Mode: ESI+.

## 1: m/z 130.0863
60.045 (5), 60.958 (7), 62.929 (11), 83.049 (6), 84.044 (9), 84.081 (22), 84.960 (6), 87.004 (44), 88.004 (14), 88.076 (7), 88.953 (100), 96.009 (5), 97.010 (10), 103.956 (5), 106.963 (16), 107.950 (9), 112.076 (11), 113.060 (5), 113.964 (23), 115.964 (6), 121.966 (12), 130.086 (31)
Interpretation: Likely formula C6H11NO2 ([M+H]+, ion C6H12NO2+). Much of the strong signal is not assigned to this ion. It comes off at 503 s.

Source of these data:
Instrument: Q Exactive
This injection: run type: blank; method: solvent blank
